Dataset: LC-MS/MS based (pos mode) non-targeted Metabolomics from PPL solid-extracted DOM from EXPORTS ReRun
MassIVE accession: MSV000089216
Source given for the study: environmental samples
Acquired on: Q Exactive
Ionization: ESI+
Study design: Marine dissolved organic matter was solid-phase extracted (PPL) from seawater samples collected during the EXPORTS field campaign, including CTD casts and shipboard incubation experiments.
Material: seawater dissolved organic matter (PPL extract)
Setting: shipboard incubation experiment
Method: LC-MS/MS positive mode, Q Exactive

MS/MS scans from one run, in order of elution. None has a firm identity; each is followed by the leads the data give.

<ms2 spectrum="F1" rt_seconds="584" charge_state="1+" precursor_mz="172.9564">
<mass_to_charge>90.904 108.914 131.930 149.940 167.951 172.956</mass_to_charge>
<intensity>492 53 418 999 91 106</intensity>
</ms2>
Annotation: Likely inorganic or metal-containing ion.

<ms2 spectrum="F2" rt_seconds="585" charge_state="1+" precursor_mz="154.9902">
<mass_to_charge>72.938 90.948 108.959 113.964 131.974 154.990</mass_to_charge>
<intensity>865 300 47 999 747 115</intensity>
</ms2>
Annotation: Likely inorganic or metal-containing ion.

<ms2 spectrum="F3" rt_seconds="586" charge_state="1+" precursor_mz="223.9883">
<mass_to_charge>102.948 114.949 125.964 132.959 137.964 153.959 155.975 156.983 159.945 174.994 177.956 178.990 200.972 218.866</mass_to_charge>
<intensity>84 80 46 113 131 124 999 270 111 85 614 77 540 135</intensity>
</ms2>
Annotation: Likely inorganic or metal-containing ion.

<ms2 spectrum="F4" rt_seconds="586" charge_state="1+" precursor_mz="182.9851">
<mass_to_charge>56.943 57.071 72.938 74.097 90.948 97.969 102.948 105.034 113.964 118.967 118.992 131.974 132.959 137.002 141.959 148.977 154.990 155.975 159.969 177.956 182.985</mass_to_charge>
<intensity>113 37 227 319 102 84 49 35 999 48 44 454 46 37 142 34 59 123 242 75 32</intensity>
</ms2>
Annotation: Likely inorganic or metal-containing ion.

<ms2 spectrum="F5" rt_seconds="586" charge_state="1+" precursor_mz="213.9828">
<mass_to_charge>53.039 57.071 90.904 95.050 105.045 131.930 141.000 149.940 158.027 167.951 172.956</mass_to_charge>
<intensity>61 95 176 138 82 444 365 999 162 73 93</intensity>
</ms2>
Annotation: Likely inorganic or metal-containing ion. This scan alone may not settle the call.

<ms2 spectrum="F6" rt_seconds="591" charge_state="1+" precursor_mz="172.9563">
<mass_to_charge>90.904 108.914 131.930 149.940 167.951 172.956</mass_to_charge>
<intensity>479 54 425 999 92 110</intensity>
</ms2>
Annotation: Likely inorganic or metal-containing ion.

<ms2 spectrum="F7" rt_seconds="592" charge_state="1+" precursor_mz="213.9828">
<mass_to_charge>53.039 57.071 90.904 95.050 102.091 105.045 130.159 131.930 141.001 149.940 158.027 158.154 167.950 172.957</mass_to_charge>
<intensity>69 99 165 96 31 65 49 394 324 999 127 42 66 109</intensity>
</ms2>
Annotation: Likely inorganic or metal-containing ion. This scan alone may not settle the call.

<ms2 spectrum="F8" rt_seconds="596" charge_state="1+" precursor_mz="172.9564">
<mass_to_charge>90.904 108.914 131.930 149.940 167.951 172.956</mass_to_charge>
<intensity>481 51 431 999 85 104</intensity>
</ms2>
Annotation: Likely inorganic or metal-containing ion.

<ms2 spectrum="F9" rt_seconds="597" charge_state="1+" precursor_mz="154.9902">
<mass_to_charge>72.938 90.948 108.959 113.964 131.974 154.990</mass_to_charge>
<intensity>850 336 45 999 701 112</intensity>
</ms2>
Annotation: Likely inorganic or metal-containing ion.

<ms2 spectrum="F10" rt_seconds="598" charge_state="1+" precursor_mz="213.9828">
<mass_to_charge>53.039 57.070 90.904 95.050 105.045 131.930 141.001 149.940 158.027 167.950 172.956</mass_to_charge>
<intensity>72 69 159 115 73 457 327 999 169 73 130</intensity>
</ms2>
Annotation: Likely inorganic or metal-containing ion. This scan alone may not settle the call.

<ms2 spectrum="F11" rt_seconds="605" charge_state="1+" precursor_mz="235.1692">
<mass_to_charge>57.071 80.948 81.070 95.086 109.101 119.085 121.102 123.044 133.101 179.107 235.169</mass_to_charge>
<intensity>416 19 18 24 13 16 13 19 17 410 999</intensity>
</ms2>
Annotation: [M+H]+ of C15H22O2; a weak lead is 3,5-Ditert-butyl-4-hydroxybenzaldehyde, CC(C)(C)c1cc(C=O)cc(C(C)(C)C)c1O or something close to it.
Possible structures for C15H22O2 [M+H]+ (probability): 3,5-Ditert-butyl-4-hydroxybenzaldehyde, CC(C)(C)c1cc(C=O)cc(C(C)(C)C)c1O, p=0.43; 3,5-Di-tert-butylsalicylaldehyde, CC(C)(C)c1cc(C=O)c(O)c(C(C)(C)C)c1, p=0.06; none of these, p=0.51
Peak formulas, by exact mass: 57.071: C4H9+ (C11H14O2 lost); 81.070: C6H9+ (C9H14O2 lost); 95.086: C7H11+ (C8H12O2 lost); 123.044: C7H7O2+ (C8H16 lost); 133.101: C10H13+ (C5H10O2 lost); 179.107: C11H15O2+ (C4H8 lost); 235.169: C15H23O2+ precursor

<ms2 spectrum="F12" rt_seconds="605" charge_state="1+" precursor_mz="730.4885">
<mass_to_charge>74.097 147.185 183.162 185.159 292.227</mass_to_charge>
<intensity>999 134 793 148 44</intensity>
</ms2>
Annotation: Small ions: 74.097 C4H12N+. Candidate ion formulas, none certain: C42H68NO9+, score 0.45.

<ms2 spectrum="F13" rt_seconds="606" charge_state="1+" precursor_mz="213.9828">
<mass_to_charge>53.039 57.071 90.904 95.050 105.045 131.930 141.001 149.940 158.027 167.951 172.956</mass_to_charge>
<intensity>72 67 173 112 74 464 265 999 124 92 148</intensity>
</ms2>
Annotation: Likely inorganic or metal-containing ion. This scan alone may not settle the call.

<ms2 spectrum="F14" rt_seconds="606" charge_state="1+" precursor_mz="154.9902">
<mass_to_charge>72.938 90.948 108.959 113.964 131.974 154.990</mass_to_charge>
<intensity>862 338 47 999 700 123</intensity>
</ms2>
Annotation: Likely inorganic or metal-containing ion.

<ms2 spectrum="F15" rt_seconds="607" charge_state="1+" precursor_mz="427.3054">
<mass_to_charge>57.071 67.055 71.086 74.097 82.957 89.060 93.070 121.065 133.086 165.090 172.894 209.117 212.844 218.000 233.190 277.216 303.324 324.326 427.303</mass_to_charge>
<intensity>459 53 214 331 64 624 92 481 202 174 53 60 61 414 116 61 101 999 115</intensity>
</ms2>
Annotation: Composition C24H43O6+; not identified further. This ion alone may not settle the call.
Peak formulas, by exact mass: 57.071: C4H9+; 67.055: C5H7+; 71.086: C5H11+; 93.070: C7H9+; 121.065: C8H9O+; 165.090: C10H13O2+; 233.190: C16H25O+ (C8H18O5 lost); 427.303: C24H43O6+ precursor

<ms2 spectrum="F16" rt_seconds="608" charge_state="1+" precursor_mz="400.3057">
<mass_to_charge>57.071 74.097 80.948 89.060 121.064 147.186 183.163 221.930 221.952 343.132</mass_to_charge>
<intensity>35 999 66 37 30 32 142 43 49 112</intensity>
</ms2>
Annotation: Best ion formula, uncertain: C22H42NO5+.
Peak formulas, by exact mass: 74.097: C4H12N+

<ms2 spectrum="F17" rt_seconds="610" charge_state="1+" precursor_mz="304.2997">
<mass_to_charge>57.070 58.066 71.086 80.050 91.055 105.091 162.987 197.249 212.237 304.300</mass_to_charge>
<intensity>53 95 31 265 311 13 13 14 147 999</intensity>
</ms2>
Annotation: [M]+ of C21H38N; probably Benzododecinium, CCCCCCCCCCCC[N+](C)(C)Cc1ccccc1 or a near isomer.
Possible structures for C21H38N [M]+ (probability): Benzododecinium, CCCCCCCCCCCC[N+](C)(C)Cc1ccccc1, p=0.70; Cetylpyridinium, CCCCCCCCCCCCCCCC[n+]1ccccc1, p=0.06; none of these, p=0.24
Peak formulas, by exact mass: 57.070: C4H9+; 58.066: C3H8N+; 71.086: C5H11+; 80.050: C5H6N+; 91.055: C7H7+; 212.237: C14H30N+ (C7H8 lost); 304.300: C21H38N+ precursor

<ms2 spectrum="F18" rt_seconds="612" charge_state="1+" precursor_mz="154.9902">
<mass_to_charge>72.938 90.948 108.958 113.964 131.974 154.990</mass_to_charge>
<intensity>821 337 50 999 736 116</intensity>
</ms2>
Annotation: Likely inorganic or metal-containing ion.

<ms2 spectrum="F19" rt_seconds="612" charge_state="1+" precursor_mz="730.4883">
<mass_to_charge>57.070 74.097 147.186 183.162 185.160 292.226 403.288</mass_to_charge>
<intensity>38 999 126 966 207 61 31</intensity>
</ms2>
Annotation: Small ions: 74.097 C4H12N+. Candidate ion formulas, none certain: C42H68NO9+, score 0.42.
